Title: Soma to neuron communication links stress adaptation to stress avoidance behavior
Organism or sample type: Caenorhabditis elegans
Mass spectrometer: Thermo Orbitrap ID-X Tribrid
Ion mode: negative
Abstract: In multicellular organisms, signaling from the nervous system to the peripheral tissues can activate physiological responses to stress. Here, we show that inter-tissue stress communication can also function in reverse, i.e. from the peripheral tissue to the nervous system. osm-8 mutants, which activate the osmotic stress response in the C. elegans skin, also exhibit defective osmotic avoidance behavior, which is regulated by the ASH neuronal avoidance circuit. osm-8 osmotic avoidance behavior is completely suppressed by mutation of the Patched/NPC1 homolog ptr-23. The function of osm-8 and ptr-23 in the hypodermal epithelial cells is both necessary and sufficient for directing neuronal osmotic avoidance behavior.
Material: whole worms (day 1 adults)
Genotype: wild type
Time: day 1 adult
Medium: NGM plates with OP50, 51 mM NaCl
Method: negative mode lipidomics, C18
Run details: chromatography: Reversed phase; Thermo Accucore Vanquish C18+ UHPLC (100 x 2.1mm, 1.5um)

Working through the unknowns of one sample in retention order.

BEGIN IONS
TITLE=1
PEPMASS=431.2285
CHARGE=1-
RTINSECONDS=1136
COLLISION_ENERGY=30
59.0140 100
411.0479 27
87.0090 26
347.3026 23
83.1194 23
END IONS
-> The ion is C21H35O9-. A better scan would help confirm this.
Peaks: 87.0090 C3H3O3-; 59.0140 C2H3O2-

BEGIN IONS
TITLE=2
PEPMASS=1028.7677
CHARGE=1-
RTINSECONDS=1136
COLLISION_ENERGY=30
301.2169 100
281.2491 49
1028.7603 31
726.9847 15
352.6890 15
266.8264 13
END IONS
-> C61H107NO9P-; most likely C61H108NO9P as [M-H]-. No structure assigned. Likely class: Glycerophospholipids.
Peaks: 1028.7603 C61H107NO9P- precursor; 301.2169 C20H29O2-; 281.2491 C18H33O2-
Possible structures for C61H108NO9P [M-H]- (probability): CCC=CCC=CCC=CCC=CCC=CCCCC(=O)OC(COC(=O)CCCCC=CCCCCCCCCCCC)COP(=O)(O)OCCNC(=O)CCCCCCCCCCCCCCCCC (9%); CCCCCC=CCC=CCC=CCC=CCCCC(=O)NCCOP(=O)(O)OCC(COC(=O)CCCCCCCC=CCCCCCCCC)OC(=O)CCCCCCCC=CCCCCCCCC (7%); CCC=CCC=CCC=CCC=CCC=CCCCC(=O)OC(COC(=O)CCCCCCCC=CCCCCCCCC)COP(=O)(O)OCCNC(=O)CCCCCCCCCCCCCCCCC (7%); CCC=CCC=CCC=CCC=CCC=CCCCC(=O)OC(COC(=O)CCCCCCCCCC=CCCCCCC)COP(=O)(O)OCCNC(=O)CCCCCCCCCCCCCCCCC (7%); CCCCCC=CCC=CCC=CCC=CCCCC(=O)NCCOP(=O)(O)OCC(COC(=O)CCCCCCCCCC=CCCCCCC)OC(=O)CCCCC=CCCCCCCCCCCC (5%); other (65%)

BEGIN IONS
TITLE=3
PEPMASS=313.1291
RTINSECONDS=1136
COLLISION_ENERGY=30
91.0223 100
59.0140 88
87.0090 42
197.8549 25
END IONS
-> The ion is C15H21O7-. This ion alone may not settle the call. The spectrum may be mixed.
Peaks: 87.0090 C3H3O3-; 59.0140 C2H3O2-
